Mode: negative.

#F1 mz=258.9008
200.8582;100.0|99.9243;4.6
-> Likely inorganic or metal-containing ion. A better scan would help confirm this. RT = 9.8 min CE 21.5.

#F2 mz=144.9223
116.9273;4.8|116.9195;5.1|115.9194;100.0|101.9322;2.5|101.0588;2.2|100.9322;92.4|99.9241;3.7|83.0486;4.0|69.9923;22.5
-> Likely inorganic or metal-containing ion. RT = 9.8 min CE 21.5.

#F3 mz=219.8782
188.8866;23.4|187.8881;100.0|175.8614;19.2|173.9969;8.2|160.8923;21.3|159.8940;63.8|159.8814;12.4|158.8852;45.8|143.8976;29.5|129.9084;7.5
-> Likely inorganic or metal-containing ion. RT = 9.7 min CE 21.5.

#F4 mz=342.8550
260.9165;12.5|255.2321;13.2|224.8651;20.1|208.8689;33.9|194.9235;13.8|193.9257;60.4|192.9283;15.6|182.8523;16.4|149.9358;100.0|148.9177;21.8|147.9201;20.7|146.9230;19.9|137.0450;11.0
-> Likely inorganic or metal-containing ion. RT = 9.7 min CE 21.5.

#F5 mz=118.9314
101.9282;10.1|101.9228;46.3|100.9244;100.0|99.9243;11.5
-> Likely inorganic or metal-containing ion. The spectrum may be mixed. RT = 9.7 min CE 21.5.

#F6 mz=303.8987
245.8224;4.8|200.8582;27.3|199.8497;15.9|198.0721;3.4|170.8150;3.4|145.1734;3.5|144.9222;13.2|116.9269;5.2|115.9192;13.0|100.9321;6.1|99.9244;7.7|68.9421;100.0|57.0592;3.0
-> Likely inorganic or metal-containing ion. RT = 9.7 min CE 21.5.

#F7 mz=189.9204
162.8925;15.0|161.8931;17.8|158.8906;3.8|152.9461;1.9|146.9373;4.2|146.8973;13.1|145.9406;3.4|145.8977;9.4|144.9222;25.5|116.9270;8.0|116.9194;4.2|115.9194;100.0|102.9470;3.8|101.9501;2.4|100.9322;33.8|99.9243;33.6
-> Likely inorganic or metal-containing ion. RT = 9.7 min CE 21.5.

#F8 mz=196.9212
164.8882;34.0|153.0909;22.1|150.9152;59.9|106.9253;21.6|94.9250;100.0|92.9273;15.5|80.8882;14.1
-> Likely inorganic or metal-containing ion. RT = 9.7 min CE 21.5.

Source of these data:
Species: Solanum lycopersicum
Mass spectrometer: Thermo Q Exactive Plus Orbitrap
Study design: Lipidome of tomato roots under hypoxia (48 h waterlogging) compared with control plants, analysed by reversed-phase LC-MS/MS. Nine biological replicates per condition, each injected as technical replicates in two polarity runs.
Treatment: hypoxia (48 h waterlogging)
Extract: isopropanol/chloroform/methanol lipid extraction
Strain: Moneymaker
Material: roots
Method: C30 reversed phase, negative mode
Data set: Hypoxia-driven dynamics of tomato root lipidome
